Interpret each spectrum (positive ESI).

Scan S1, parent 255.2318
strong (>30%): 57.0702 [C4H9+] 69.0700 [C5H9+] 81.0699 [C6H9+] 83.0855 [C6H11+] 95.0856 [C7H11+] 215.0576
medium (5-30%): 67.0543 [C5H7+] 71.0855 [C5H11+] 85.1013 [C6H13+] 89.0597 93.0699 [C7H9+] 97.0649 [C6H9O+] 97.1012 [C7H13+] 107.0856 [C8H11+] 109.0648 [C7H9O+] 109.1013 [C8H13+] 111.0807 [C7H11O+] 121.1009 [C9H13+] 135.1168 [C10H15+] 149.1322 163.1480 167.0700 213.9226 219.2110 [C16H27+] 232.0265 237.1851 237.2218 [C16H29O+] 239.1495
Annotation?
Ion C16H31O2+, likely [M+H]+ of C16H30O2; structure open. RT 37 s.

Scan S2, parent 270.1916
strong (>30%): 69.0699 [C5H9+] 81.0699 [C6H9+] 87.0440 [C4H7O2+] 95.0855 [C7H11+] 175.0965 [C8H15O4+]
medium (5-30%): 57.0338 [C3H5O+] 57.0701 [C4H9+] 67.0544 [C5H7+] 71.0492 [C4H7O+] 71.0857 [C5H11+] 83.0855 [C6H11+] 89.0596 [C4H9O2+] 93.0699 [C7H9+] 97.1010 [C7H13+] 99.0440 [C5H7O2+] 101.0597 [C5H9O2+] 107.0857 [C8H11+] 109.1010 [C8H13+] 121.1012 [C9H13+] 151.0964 [C6H15O4+] 166.9877 193.1068 [C8H17O5+] 211.1082 219.0537 228.1211 228.2321 229.0380 251.2001
What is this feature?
Tentative composition C11H28NO6+. A better scan would help confirm this. RT 35 s.

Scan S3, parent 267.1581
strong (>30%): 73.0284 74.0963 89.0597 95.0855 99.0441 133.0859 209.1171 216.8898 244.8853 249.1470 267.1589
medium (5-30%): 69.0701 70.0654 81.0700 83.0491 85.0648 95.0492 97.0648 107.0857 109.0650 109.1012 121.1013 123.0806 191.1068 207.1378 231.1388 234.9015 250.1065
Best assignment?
Precursor loses H2O to 249.1470, C2H4O2 to 207.1378, C6H10O4 to 121.1013. Fragments with one fitting formula: 133.0859 C6H13O3+, 123.0806 C8H11O+, 121.1013 C9H13+, 109.1012 C8H13+, 109.0650 C7H9O+, 107.0857 C8H11+, 99.0441 C5H7O2+, 97.0648 C6H9O+, 95.0855 C7H11+, 95.0492 C6H7O+, 89.0597 C4H9O2+, 85.0648 C5H9O+, 83.0491 C5H7O+, 81.0700 C6H9+, 74.0963 C4H12N+, 73.0284 C3H5O2+, 70.0654 C4H8N+, 69.0701 C5H9+. RT 33 s.

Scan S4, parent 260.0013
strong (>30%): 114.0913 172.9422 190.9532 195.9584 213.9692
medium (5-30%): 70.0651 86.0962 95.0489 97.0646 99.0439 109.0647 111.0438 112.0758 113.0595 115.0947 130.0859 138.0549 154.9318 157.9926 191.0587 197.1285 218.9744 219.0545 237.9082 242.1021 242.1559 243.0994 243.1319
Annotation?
Likely inorganic or metal-containing ion. A better scan would help confirm this. RT 34 s.

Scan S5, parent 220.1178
strong (>30%): 60.0446 [C2H6NO+] 86.0964 [C5H12N+] 87.0441 [C4H7O2+] 90.0550 [C3H8NO2+] 95.0604 113.0596 [C6H9O2+] 132.1020 [C6H14NO2+] 174.9847 176.1182 184.0966 [C9H14NO3+] 185.0808 [C9H13O4+] 202.1073 [C9H16NO4+] 220.1159 [precursor]
medium (5-30%): 69.0700 [C5H9+] 82.0652 [C5H8N+] 85.0646 [C5H9O+] 86.0599 [C4H8NO+] 90.9767 94.0652 [C6H8N+] 95.0492 [C6H7O+] 116.0344 [C4H6NO3+] 121.0647 [C8H9O+] 125.0596 [C7H9O2+] 167.0705 [C9H11O3+] 173.1284 175.0869 193.0647 198.0021
Annotation?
[M+H]+ of C9H17NO5; probably pantothenic acid, CC(C)(CO)C(O)C(=O)NCCC(=O)O or a near isomer. RT 33 s.
Candidates for C9H17NO5 [M+H]+, with the chance of each: 0.48 pantothenic acid, CC(C)(CO)C(O)C(=O)NCCC(=O)O; 0.06 CC(C)(CO)C(O)C(=O)OCCC(N)=O; 0.46 other

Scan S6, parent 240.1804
strong (>30%): 89.0597 [C4H9O2+] 133.0859 195.1228 [C8H19O5+]
medium (5-30%): 57.0702 [C4H9+] 59.0492 [C3H7O+] 67.0543 [C5H7+] 69.0699 [C5H9+] 71.0491 [C4H7O+] 73.0284 [C3H5O2+] 81.0699 [C6H9+] 93.0698 [C7H9+] 95.0492 [C6H7O+] 95.0856 [C7H11+] 97.0645 [C6H9O+] 99.0441 [C5H7O2+] 105.0334 107.0700 [C4H11O3+] 107.0852 [C8H11+] 109.1010 [C8H13+] 114.0914 163.0753 171.0115 177.1114 [C8H17O4+] 181.0494 181.0990 199.0939 199.9964 218.0072
What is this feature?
Likely 3,6,9,12-Tetraoxatetradecan-1-ol, CCOCCOCCOCCOCCO (C10H22O5, [M+NH4]+). Likely class: Organooxygen compounds. A better scan would help confirm this. RT 38 s.
Candidates for C10H22O5 [M+NH4]+, with the chance of each: 0.72 3,6,9,12-Tetraoxatetradecan-1-ol, CCOCCOCCOCCOCCO; 0.28 other

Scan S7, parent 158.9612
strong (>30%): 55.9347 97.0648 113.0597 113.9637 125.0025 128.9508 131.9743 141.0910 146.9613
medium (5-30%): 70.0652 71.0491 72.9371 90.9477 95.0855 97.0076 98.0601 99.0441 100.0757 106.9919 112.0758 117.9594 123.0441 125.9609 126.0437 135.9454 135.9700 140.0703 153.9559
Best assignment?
Probably not a sample metabolite as such: iron adduct ion, FeC3H5NO3+. RT 33 s.

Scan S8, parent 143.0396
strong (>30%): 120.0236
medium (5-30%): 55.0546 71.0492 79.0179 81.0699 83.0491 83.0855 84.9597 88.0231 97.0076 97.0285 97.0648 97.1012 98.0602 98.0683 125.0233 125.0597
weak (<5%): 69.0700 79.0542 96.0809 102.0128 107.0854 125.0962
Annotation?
Fragments with one fitting formula: 98.0602 C5H8NO+, 97.0648 C6H9O+, 83.0491 C5H7O+, 81.0699 C6H9+, 71.0492 C4H7O+. RT 35 s.

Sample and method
Acquired on: Q Exactive
Run type: pooled QC
Method: C18 positive ESI Q Exactive Plus
Title: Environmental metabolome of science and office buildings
